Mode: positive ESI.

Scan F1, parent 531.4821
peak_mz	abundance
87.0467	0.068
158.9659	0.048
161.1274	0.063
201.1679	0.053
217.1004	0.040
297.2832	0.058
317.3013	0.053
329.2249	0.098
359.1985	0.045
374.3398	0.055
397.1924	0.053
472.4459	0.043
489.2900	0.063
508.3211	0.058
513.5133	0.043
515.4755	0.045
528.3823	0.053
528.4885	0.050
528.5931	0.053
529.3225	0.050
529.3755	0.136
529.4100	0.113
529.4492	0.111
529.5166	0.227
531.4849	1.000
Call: Ion formula probably C32H64N2NaO2+. This ion alone may not settle the call. Eluted at 9.7 min.

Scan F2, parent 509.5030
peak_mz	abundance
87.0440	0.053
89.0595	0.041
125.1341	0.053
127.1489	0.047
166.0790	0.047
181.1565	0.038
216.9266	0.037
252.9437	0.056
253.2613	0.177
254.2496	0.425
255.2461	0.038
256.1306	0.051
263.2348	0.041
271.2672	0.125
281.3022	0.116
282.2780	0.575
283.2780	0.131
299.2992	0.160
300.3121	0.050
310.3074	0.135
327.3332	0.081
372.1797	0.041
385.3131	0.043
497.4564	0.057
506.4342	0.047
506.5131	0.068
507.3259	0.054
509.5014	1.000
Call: Ion formula C32H65N2O2+; adduct and structure open. A better scan would help confirm this. Eluted at 9.7 min.

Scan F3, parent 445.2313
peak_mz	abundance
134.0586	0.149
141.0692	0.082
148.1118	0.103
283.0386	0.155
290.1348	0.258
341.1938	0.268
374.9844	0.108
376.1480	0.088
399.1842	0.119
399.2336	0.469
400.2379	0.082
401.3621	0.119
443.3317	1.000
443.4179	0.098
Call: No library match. Formula: undetermined. Small ions: 148.1118 C10H14N+, 141.0692 C11H9+. Eluted at 9.7 min.

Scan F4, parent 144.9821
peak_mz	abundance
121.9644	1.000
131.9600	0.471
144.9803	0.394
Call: Likely inorganic or metal-containing ion. Eluted at 9.8 min.

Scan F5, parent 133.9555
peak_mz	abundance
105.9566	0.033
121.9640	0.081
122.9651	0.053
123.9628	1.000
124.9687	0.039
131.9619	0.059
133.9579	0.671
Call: Likely inorganic or metal-containing ion. Eluted at 9.8 min.

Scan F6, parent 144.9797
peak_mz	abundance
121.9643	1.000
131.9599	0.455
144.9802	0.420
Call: Likely inorganic or metal-containing ion. Eluted at 9.8 min.

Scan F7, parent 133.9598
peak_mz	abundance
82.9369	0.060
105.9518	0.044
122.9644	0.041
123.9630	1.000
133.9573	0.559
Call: Likely inorganic or metal-containing ion. A better scan would help confirm this. Eluted at 9.9 min.

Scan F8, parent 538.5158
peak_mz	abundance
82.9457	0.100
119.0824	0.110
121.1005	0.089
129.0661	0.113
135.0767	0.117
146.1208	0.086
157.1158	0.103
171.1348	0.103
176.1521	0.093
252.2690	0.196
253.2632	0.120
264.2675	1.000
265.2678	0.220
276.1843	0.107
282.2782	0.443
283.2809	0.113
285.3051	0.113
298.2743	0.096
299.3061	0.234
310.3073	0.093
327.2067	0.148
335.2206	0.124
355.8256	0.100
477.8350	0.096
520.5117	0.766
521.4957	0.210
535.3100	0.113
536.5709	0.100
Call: Ion formula C34H68NO3+; adduct and structure open. A better scan would help confirm this. Eluted at 9.9 min.

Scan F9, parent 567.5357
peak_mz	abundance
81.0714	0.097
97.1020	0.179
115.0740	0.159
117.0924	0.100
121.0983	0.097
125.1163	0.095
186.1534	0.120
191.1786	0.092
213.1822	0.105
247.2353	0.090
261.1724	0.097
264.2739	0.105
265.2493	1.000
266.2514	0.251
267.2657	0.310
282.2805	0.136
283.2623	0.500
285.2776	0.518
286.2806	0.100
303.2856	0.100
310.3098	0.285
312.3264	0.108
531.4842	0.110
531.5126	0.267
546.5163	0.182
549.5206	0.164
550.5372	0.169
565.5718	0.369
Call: Ion formula probably C36H71O4+. A better scan would help confirm this. Eluted at 10.0 min.

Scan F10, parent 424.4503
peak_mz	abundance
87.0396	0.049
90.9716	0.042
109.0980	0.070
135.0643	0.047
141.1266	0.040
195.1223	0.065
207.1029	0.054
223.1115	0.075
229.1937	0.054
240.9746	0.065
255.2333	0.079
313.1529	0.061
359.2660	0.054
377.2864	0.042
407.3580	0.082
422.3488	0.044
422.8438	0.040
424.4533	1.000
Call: Ion formula probably C28H58NO+. A better scan would help confirm this. Eluted at 10.0 min.

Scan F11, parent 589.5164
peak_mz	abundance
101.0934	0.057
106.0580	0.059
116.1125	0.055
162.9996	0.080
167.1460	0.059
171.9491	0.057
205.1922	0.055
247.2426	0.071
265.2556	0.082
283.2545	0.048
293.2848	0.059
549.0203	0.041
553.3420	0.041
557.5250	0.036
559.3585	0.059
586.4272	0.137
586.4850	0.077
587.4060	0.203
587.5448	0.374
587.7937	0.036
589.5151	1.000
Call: Ion formula probably C36H70NaO4+. This ion alone may not settle the call. Eluted at 10.0 min.

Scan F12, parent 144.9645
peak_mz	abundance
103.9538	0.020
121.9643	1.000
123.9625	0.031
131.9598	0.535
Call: Likely inorganic or metal-containing ion. Eluted at 10.1 min.

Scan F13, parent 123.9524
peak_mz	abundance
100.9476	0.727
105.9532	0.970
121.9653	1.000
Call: Likely inorganic or metal-containing ion. Eluted at 10.1 min.

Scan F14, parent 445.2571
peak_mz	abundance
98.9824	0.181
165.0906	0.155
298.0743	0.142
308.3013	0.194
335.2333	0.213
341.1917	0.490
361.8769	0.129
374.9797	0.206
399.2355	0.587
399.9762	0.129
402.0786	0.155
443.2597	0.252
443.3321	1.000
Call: Ion formula probably C24H38NaO6+. A better scan would help confirm this. Eluted at 10.1 min.

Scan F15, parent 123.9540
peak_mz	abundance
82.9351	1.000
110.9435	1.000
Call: Likely inorganic or metal-containing ion. A better scan would help confirm this. Eluted at 10.1 min.

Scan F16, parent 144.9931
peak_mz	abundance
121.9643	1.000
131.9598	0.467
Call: Likely inorganic or metal-containing ion. Eluted at 10.2 min.

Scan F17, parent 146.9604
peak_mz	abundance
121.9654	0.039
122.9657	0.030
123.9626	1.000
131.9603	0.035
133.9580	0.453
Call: Likely inorganic or metal-containing ion. Eluted at 10.2 min.

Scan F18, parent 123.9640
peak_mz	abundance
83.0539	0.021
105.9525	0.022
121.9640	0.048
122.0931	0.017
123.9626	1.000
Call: Likely inorganic or metal-containing ion. Eluted at 10.3 min.

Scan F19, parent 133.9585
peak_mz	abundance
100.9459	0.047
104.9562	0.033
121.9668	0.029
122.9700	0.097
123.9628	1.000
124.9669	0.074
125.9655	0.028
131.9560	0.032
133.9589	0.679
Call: Likely inorganic or metal-containing ion. Eluted at 10.3 min.

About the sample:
Organism or sample type: Homo sapiens
Instrument: maXis
Study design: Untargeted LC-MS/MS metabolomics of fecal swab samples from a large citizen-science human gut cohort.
Material: feces
Clinical group: unhealthy (not otherwise specified)
Extract: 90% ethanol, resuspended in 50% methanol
Project: AmericanGut3K dataset
Tags: Fecal
MassIVE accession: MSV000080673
